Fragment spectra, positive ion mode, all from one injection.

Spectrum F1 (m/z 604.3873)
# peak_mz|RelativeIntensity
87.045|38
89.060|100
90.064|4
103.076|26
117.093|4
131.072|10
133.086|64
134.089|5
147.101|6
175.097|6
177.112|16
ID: Tentatively C=CCOCCOCCOCCOCCOCCOCCOCCOCCOCCOCCOCCOCCO (C27H54O13, [M+NH4]+). Class: Organooxygen compounds. RT 3.5 min.
Peak formulas, by exact mass: 87.045: C4H7O2+; 89.060: C4H9O2+; 103.076: C5H11O2+; 133.086: C6H13O3+; 147.101: C7H15O3+; 175.097: C8H15O4+; 177.112: C8H17O4+
Ranked candidates for C27H54O13 [M+NH4]+: C=CCOCCOCCOCCOCCOCCOCCOCCOCCOCCOCCOCCOCCO, p=0.54; not listed, p=0.46

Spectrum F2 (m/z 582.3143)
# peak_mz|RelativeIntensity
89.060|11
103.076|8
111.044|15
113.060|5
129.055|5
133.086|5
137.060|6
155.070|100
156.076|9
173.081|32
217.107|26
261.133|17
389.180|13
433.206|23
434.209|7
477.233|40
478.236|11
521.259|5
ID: Tentative composition C26H48NO13+. RT 4.5 min.
Peak formulas, by exact mass: 89.060: C4H9O2+; 103.076: C5H11O2+; 111.044: C6H7O2+; 113.060: C6H9O2+; 129.055: C6H9O3+; 133.086: C6H13O3+; 137.060: C8H9O2+; 173.081: C8H13O4+; 217.107: C10H17O5+; 261.133: C12H21O6+; 389.180: C18H29O9+ (loss of C8H19NO4); 433.206: C20H33O10+ (loss of C6H15NO3); 477.233: C22H37O11+ (loss of C4H11NO2); 521.259: C24H41O12+ (loss of C2H7NO)

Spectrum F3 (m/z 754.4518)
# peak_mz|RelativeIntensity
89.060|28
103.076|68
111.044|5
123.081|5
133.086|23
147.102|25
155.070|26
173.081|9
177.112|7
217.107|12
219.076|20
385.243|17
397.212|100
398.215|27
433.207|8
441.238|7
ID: Low-mass fragments fit 103.076 C5H11O2+, 89.060 C4H9O2+. RT 5.9 min.

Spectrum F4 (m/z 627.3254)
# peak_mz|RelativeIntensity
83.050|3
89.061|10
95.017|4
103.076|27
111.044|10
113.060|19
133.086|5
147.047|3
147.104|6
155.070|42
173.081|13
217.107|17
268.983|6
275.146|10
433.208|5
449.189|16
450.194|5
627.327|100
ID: Low-mass fragments fit 103.076 C5H11O2+, 83.050 C5H7O+. RT 5.9 min.

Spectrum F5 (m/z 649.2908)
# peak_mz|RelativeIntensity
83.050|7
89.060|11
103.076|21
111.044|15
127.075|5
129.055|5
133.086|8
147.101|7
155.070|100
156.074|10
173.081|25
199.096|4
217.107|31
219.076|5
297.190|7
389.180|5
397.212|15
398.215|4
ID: Low-mass fragments fit 89.060 C4H9O2+, 83.050 C5H7O+. RT 6.1 min.

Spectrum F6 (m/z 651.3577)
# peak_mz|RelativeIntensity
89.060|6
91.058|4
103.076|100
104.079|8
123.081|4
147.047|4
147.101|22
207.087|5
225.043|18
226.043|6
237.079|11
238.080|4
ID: Low-mass fragments fit 103.076 C5H11O2+, 89.060 C4H9O2+. RT 8.6 min.

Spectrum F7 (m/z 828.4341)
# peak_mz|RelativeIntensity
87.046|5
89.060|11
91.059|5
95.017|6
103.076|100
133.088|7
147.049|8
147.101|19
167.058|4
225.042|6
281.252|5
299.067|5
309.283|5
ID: Low-mass fragments fit 103.076 C5H11O2+, 89.060 C4H9O2+. RT 10.6 min.

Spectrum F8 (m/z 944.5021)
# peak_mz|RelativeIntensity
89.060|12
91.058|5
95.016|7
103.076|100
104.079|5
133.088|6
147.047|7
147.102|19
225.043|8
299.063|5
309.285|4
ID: Low-mass fragments fit 103.076 C5H11O2+, 89.060 C4H9O2+. RT 10.7 min.

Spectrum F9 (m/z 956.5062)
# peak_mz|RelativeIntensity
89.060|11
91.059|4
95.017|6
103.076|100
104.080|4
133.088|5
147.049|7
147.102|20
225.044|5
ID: Low-mass fragments fit 103.076 C5H11O2+, 89.060 C4H9O2+. RT 10.7 min.

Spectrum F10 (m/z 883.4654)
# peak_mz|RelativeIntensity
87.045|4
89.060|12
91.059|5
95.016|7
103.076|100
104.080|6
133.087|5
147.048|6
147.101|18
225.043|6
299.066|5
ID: Low-mass fragments fit 103.076 C5H11O2+, 89.060 C4H9O2+. RT 10.7 min.

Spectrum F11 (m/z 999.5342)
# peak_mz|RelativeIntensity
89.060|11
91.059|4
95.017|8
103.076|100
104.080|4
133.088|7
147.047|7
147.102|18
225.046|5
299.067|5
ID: Low-mass fragments fit 103.076 C5H11O2+, 89.060 C4H9O2+. RT 10.7 min.

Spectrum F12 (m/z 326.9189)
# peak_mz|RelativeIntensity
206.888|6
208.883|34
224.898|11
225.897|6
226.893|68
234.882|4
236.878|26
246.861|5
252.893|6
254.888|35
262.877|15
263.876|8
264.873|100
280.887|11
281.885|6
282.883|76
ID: Reads as inorganic or metal-containing ion. RT 11.2 min.

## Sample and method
Organism: Homo sapiens
MS platform: Q Exactive
Preparation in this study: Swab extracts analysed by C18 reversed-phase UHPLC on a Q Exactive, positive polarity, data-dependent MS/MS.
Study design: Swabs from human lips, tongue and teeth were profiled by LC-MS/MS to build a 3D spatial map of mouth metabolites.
Method: C18 RP-UHPLC, Q Exactive, positive mode
Material: mouth swab
Study: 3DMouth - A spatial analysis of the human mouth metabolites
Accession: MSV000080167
